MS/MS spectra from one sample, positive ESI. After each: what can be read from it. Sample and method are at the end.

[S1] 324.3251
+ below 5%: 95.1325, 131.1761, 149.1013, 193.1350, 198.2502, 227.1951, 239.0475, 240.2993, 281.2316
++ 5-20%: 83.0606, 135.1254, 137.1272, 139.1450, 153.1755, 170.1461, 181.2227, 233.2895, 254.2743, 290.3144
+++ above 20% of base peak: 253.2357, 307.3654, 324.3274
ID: Ion formula C21H42NO+; adduct and structure open. This scan alone may not settle the call. Much of the strong signal is not assigned to this ion. Retention time: 36.2 min.

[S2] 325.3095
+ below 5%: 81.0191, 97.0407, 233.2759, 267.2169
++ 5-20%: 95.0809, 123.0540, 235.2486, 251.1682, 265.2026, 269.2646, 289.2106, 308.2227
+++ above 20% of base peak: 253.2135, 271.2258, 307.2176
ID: Ion formula C21H41O2+; adduct and structure open. This scan alone may not settle the call. Much of the strong signal is not assigned to this ion. Retention time: 36.1 min.

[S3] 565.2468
++ 5-20%: 159.0803 [C11H11O+], 193.0413, 213.1638 [C16H21+], 241.0623 [C11H14O4P+], 243.1744 [C17H23O+], 297.1248 [C15H22O4P+], 335.1769 [C19H28O3P+], 377.0912 [C15H23O7P2+], 397.0603 [C17H19O7P2+]
+++ above 20% of base peak: 215.1430 [C15H19O+], 223.0518 [C11H12O3P+], 271.2055 [C19H27O+], 279.1142 [C15H20O3P+], 453.1226 [C21H27O7P2+], 509.1851 [C25H35O7P2+ loss of C4H8], 565.2476 [precursor]
ID: Ion formula probably C29H43O7P2+. Estimated probability 0.58. Retention time: 37.0 min.

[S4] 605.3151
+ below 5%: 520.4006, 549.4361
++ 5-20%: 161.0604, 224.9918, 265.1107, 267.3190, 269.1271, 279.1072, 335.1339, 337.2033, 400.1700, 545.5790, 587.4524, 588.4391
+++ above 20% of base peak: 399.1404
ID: Ion formula probably C33H51O6P2+. This scan alone may not settle the call. Much of the strong signal is not assigned to this ion. Retention time: 36.4 min.

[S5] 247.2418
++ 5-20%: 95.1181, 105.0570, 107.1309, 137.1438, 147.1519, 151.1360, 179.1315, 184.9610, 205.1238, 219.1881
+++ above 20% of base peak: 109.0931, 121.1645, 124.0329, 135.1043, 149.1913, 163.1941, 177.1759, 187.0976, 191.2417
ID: Ion formula C18H31+; adduct and structure open. This scan alone may not settle the call. Much of the strong signal is not assigned to this ion. Retention time: 36.7 min.

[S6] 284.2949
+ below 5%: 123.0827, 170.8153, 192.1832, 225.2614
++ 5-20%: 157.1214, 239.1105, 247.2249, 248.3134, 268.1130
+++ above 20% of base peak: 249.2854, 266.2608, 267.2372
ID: Ion formula probably C18H38NO+. This scan alone may not settle the call. Much of the strong signal is not assigned to this ion. Retention time: 36.2 min.

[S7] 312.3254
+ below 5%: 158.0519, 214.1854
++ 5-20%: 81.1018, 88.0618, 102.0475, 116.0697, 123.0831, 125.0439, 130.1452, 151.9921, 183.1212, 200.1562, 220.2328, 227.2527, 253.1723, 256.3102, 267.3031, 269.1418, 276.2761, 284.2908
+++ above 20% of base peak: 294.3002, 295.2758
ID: Ion formula probably C20H42NO+. Retention time: 36.9 min.

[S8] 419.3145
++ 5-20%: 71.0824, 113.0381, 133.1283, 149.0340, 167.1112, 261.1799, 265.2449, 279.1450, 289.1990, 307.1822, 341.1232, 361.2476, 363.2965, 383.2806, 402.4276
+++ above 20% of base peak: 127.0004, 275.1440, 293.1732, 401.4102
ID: Ion formula C26H43O4+; adduct and structure open. This scan alone may not settle the call. Much of the strong signal is not assigned to this ion. Retention time: 36.5 min.

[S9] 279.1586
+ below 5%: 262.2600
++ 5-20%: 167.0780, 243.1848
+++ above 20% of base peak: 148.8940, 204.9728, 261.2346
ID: Ion formula C16H23O4+; adduct and structure open. This scan alone may not settle the call. Much of the strong signal is not assigned to this ion. Retention time: 36.2 min.

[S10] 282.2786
+ below 5%: 111.0802 [C7H11O+], 123.1168 [C9H15+], 139.1117 [C9H15O+], 156.1382 [C9H18NO+], 170.1539 [C10H20NO+], 177.1637
++ 5-20%: 95.0852 [C7H11+], 97.1009 [C7H13+], 100.0754 [C5H10NO+], 109.1010 [C8H13+], 111.1167 [C8H15+], 114.0911 [C6H12NO+], 121.1011 [C9H13+], 125.0960 [C8H13O+], 128.1069 [C7H14NO+], 135.1168 [C10H15+], 142.1226 [C8H16NO+], 149.1324 [C11H17+], 163.1481
+++ above 20% of base peak: 247.2420 [C18H31+ loss of H2O + NH3], 265.2524 [C18H33O+ loss of NH3], 282.2791 [precursor]
ID: Tentatively the lipid FA 18:1 amide (C18H35NO, [M+H]+). Estimated probability 0.61. Retention time: 36.9 min.

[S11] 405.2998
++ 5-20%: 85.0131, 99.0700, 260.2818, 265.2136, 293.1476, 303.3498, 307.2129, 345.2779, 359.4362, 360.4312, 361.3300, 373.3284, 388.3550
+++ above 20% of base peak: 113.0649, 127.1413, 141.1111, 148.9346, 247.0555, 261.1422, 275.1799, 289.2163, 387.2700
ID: Ion formula probably C25H41O4+. This scan alone may not settle the call. Much of the strong signal is not assigned to this ion. Retention time: 36.4 min.

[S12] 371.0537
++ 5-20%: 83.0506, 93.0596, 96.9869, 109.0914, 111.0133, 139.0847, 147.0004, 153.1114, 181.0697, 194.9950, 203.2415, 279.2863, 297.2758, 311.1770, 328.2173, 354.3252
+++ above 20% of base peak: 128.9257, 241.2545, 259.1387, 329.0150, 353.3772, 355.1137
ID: Likely metal adduct ion. This scan alone may not settle the call. Estimated probability 0.76. Retention time: 36.7 min.

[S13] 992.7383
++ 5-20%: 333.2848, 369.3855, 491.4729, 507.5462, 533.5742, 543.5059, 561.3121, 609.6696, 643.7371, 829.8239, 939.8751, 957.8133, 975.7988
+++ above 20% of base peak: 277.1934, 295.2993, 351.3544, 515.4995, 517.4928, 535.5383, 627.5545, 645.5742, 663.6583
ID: Ion formula probably C57H102NO12+. This scan alone may not settle the call. Retention time: 36.4 min.

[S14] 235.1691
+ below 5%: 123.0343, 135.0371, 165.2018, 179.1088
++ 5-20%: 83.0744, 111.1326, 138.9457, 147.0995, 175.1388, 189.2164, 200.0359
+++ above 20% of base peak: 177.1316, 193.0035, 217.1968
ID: Ion formula probably C15H23O2+. This scan alone may not settle the call. Much of the strong signal is not assigned to this ion. Retention time: 36.8 min.

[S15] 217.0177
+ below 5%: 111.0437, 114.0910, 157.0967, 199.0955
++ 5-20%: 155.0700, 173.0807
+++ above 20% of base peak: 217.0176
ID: Small ions: 111.0437 C6H7O2+. Retention time: 36.3 min.

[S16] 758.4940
+++ above 20% of base peak: 184.0730, 575.4266 [C33H60NaO6+], 699.4189 [C35H65NaO10P+ loss of C3H9N]
ID: Tentatively the lipid PC 30:1;O2 (C38H74NO10P, [M+Na]+). Estimated probability 0.92. Retention time: 36.2 min.

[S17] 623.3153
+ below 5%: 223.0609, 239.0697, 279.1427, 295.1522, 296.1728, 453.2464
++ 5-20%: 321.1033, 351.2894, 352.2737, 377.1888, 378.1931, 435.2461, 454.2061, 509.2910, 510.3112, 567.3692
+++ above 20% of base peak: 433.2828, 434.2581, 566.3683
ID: Ion formula probably C33H51O7P2+. The selected precursor is its M+2 isotope peak. Retention time: 37.0 min.

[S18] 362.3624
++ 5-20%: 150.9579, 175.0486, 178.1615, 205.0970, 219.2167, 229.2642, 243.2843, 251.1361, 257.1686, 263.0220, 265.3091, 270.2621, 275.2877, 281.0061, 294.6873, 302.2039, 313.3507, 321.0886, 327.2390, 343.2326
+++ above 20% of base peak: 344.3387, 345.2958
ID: Ion formula probably C21H48NO3+. Another ion of the same compound would help confirm this. Much of the strong signal is not assigned to this ion. Retention time: 35.9 min.

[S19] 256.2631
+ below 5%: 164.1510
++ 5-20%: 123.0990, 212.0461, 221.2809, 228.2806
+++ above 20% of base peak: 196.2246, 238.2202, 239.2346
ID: Ion formula probably C16H34NO+. Much of the strong signal is not assigned to this ion. Retention time: 36.2 min.

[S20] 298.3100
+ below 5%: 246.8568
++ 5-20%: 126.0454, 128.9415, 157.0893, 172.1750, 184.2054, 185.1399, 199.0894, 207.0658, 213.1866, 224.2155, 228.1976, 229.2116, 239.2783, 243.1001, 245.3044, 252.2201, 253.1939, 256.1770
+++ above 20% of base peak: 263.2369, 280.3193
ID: Ion formula probably C19H40NO+. Much of the strong signal is not assigned to this ion. Retention time: 36.5 min.

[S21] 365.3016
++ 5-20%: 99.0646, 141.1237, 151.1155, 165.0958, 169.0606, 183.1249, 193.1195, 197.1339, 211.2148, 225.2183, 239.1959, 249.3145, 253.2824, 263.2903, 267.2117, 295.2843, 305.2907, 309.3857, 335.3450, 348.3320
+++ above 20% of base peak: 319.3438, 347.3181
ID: Ion formula probably C21H42NaO3+. Another ion of the same compound would help confirm this. Much of the strong signal is not assigned to this ion. Retention time: 36.0 min.

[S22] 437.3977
+ below 5%: 269.2132
++ 5-20%: 255.2492, 419.4191
+++ above 20% of base peak: 347.3160, 365.3032 [C23H41O3+ loss of C5H12], 383.3346
ID: Ion formula probably C28H53O3+. This scan alone may not settle the call. Estimated probability 0.71. Retention time: 36.5 min.

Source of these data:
Sample origin: Homo sapiens
Mass spectrometer: LTQ Orbitrap Velos
Material: Calu-3 2B4 cells
Time: 3 hours
Treatment: MERS-CoV delta35 mutant infection
Method: lipidomics, positive mode
Title: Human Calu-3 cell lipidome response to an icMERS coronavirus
